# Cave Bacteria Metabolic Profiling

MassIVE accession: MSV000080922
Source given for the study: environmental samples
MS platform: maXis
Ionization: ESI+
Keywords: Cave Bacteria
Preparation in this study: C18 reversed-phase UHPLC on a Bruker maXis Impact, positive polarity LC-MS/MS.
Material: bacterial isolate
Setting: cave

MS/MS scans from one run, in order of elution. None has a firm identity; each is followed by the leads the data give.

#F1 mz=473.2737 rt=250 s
strong (>30%): 360.1906 [C19H26N3O4+ (loss of C6H11NO)] 259.1436 [C15H19N2O2+] 231.1483 [C14H19N2O+] 215.1377 [C10H19N2O3+] 215.1177 [C13H15N2O+] 174.1270 [C12H16N+] 118.0656 [C8H8N+]
medium (5-30%): 361.1940 337.2248 260.1479 243.1125 [C14H15N2O2+] 232.1504 229.1521 [C11H21N2O3+] 213.0858 [C9H13N2O4+] 211.1460 185.1649 [C10H21N2O+] 183.1504 [C10H19N2O+] 183.0906 [C12H11N2+] 175.1313 173.0764 158.0587 155.0809 [C7H11N2O2+] 147.0742 146.0585 116.0712 [C5H10NO2+] 110.0707 [C5H8N3+] 101.0730 91.0543 [C7H7+]
-> Tentative composition C25H37N4O5+.

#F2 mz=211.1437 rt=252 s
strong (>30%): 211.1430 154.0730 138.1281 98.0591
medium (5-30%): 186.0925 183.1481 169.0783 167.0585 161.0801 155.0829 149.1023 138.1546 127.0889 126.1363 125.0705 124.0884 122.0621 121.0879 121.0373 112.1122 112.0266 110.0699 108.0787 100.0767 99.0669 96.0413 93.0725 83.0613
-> [M+H]+ of C11H18N2O2; a weak lead is Cyclo(proline-leucine), CC(C)CC1NC(=O)C2CCCN2C1=O or something close to it.

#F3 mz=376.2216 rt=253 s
strong (>30%): 263.1389 [C14H19N2O3+ (loss of C6H11NO)] 231.1487 [C14H19N2O+ (loss of C6H11NO3)] 217.1339 [C13H17N2O+ (loss of C7H13NO3)] 174.1280 [C12H16N+]
medium (5-30%): 376.2189 [C20H30N3O4+ (precursor)] 264.1423 259.1421 [C15H19N2O2+ (loss of C5H11NO2)] 175.1308 118.0649 [C8H8N+] 106.0649 [C7H8N+] 91.0546 [C7H7+]
weak (<5%): 330.1290 290.1422 281.1066 232.1516 229.1513 218.1371 183.1519 164.0719 160.1116 157.0789 145.1005 132.0819 129.0686 120.0819 116.0716 105.0702 86.0976
-> Tentative composition C20H30N3O4+. This scan alone may not settle the call.

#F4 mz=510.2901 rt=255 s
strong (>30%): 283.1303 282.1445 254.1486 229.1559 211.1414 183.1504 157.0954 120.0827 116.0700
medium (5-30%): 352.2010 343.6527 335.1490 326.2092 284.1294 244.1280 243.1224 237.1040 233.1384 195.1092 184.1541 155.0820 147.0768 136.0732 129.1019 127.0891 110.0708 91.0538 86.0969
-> Low-mass fragments fit 116.0700 C5H10NO2+, 86.0969 C5H12N+. Formula: undetermined. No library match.

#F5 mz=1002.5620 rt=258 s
strong (>30%): 1002.5606 [C52H76N9O11+ (precursor)] 627.3481 383.2283
medium (5-30%): 791.4109 790.4114 628.3502 620.3392 592.3456 530.2958 473.2744 408.1899 399.2010 384.2318 376.2220 286.1750 245.1282 229.1540 217.1319 213.1607 [C11H21N2O2+] 136.0754 [C8H10NO+]
weak (<5%): 774.4178 629.3530 621.3467 388.1855 380.1981 365.2168 261.1228 155.0811
-> Ion C52H76N9O11+, likely [M+H]+ of C52H75N9O11; structure open.

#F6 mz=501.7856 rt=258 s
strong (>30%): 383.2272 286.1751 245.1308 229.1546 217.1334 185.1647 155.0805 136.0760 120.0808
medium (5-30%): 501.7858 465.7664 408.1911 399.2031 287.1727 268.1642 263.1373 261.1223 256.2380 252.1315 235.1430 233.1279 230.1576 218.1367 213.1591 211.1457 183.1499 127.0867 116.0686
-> Precursor loses 2 H2O to 465.7664. Formula: undetermined. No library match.

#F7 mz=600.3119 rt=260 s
strong (>30%): 275.1129 247.1187 211.1443 [C11H19N2O2+] 183.1484 [C10H19N2O+]
medium (5-30%): 372.1647 360.1913 327.2077 326.2060 276.1162 248.1209 245.1379 230.1569 229.1541 [C11H21N2O3+] 212.1487 184.1521 116.0699 [C5H10NO2+]
weak (<5%): 373.1671 273.1327 263.1394 257.1239 255.1083 246.1431 244.1273 180.0379 162.0295 [C7H4N3O2+] 155.0802 136.0755 120.0802
-> Tentative composition C29H42N7O7+.

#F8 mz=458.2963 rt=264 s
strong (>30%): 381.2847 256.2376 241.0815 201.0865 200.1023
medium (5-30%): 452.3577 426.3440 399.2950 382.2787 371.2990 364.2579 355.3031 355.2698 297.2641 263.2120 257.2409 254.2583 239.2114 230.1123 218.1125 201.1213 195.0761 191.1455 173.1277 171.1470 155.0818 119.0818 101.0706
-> Low-mass fragments fit 101.0706 C4H9N2O+. Formula: undetermined. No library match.

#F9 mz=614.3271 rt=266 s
strong (>30%): 289.1288 261.1340 211.1437 [C11H19N2O2+] 183.1491 [C10H19N2O+]
medium (5-30%): 386.1796 360.1898 326.2064 290.1305 263.1380 262.1360 229.1523 [C11H21N2O3+] 212.1459 194.0555 [C8H8N3O3+] 176.0447 [C8H6N3O2+] 116.0699
weak (<5%): 612.3159 611.3131 499.2649 387.1855 361.1911 340.0934 327.2094 259.1157 255.1125 244.1268 230.1571 184.1521 166.0602
-> Tentative composition C30H44N7O7+.

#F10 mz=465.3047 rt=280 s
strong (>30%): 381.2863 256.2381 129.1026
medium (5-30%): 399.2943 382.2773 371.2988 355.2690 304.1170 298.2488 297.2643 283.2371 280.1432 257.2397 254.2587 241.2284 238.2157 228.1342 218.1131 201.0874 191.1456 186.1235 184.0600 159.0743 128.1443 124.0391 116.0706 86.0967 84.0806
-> Low-mass fragments fit 128.1443 C8H18N+, 116.0706 C5H10NO2+, 86.0967 C5H12N+, 84.0806 C5H10N+. Formula: undetermined. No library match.

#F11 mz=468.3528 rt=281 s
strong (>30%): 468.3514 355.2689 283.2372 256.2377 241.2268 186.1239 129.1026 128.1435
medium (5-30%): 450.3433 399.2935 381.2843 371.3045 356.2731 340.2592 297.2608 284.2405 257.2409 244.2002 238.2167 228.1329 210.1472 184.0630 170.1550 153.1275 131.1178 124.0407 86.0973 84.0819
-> Low-mass fragments fit 128.1435 C8H18N+, 86.0973 C5H12N+, 84.0819 C5H10N+. Formula: undetermined. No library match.

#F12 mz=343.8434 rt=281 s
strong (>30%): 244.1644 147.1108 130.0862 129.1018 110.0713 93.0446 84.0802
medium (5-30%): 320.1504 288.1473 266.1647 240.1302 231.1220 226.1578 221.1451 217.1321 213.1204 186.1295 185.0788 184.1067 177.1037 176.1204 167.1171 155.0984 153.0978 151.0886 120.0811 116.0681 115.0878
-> Low-mass fragments fit 115.0878 C5H11N2O+, 84.0802 C5H10N+. Formula: undetermined. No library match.

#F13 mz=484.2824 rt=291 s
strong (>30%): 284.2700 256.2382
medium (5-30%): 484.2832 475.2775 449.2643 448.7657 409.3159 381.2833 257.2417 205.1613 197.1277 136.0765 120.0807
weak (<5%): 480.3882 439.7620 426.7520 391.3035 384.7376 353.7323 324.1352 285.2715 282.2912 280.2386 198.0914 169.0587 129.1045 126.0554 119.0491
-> Ranked ion formulas (unconfirmed): C25H43NO6P+, score 0.17. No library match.

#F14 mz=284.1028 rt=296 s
strong (>30%): 185.0708 [C11H9N2O+ (loss of C4H5NO2)] 167.0606 [C11H7N2+ (loss of C4H7NO3)]
medium (5-30%): 238.0969 [C14H12N3O+ (loss of CH2O2)] 213.0657 [C12H9N2O2+ (loss of C3H5NO)] 195.0556 [C12H7N2O+ (loss of C3H7NO2)] 186.0732 168.0636 140.0497 [C10H6N+ (loss of C5H8N2O3)]
weak (<5%): 239.0998 214.0680 196.0591 194.0714 181.0746 141.0518
-> [M+H]+ of C15H13N3O3; best candidate, uncertain: 2-(9H-pyrido[3,4-b]indole-3-carbonylamino)propanoic acid, CC(NC(=O)c1cc2c(cn1)[nH]c1ccccc12)C(=O)O. Likely class: Indoles and derivatives.
Structure candidates for C15H13N3O3 [M+H]+, most likely first: 2-(9H-pyrido[3,4-b]indole-3-carbonylamino)propanoic acid, CC(NC(=O)c1cc2c(cn1)[nH]c1ccccc12)C(=O)O (0.51) | CC(NC(=O)c1nccc2c1[nH]c1ccccc12)C(=O)O (in silico) (0.08) | none of these (0.41)

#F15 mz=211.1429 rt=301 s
strong (>30%): 211.1434 [C11H19N2O2+ (precursor)] 169.0755 154.0722 138.1271 [C9H16N+ (loss of C2H3NO2)] 114.0913 [C6H12NO+ (loss of C5H7NO)] 98.0602 [C5H8NO+ (loss of C6H11NO)]
medium (5-30%): 194.1148 193.0772 188.9242 185.0688 183.1479 [C10H19N2O+ (loss of CO)] 179.1569 167.0617 165.1391 [C10H17N2+ (loss of CH2O2)] 160.0900 140.0499 134.0869 126.0790 126.0358 112.0749 [C6H10NO+ (loss of C5H9NO)] 112.0259 110.0671 97.0392 [C4H5N2O+ (loss of C7H14O)] 96.0821 [C6H10N+ (loss of C5H9NO2)] 93.0456 [C5H5N2+ (loss of C6H14O2)] 86.0956 [C5H12N+ (loss of C6H7NO2)] 83.0667 78.0346 [C5H4N+ (loss of C6H15NO2)]
-> Tentative composition C11H19N2O2+.

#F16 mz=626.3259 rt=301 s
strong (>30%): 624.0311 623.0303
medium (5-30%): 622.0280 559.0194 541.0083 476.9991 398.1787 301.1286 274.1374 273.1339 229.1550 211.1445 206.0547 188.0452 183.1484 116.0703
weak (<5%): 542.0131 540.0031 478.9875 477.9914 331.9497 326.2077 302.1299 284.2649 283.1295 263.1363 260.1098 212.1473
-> Ion C31H44N7O7+, likely [M+H]+ of C31H43N7O7; structure open. Much of the strong signal is not assigned to this ion.

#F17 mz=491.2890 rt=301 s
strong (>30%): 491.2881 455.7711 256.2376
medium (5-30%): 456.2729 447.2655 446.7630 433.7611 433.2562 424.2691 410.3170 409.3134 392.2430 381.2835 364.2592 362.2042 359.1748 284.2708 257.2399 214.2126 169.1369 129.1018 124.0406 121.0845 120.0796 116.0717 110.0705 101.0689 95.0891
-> Low-mass fragments fit 121.0845 C5H13O3+, 116.0717 C5H10NO2+. Formula: undetermined. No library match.

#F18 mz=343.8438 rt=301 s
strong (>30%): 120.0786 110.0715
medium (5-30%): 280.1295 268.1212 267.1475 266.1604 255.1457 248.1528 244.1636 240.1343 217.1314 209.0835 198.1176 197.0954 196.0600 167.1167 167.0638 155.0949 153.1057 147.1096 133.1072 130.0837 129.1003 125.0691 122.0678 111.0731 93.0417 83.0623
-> Low-mass fragments fit 83.0623 C4H7N2+. Formula: undetermined. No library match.

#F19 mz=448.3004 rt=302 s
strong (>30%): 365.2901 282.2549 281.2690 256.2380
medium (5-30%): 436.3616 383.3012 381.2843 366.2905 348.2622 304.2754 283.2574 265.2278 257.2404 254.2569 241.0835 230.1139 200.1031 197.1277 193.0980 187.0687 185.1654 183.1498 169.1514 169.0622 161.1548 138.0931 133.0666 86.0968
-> Low-mass fragments fit 161.1548 C9H21O2+, 138.0931 C8H12NO+, 86.0968 C5H12N+. Formula: undetermined. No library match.
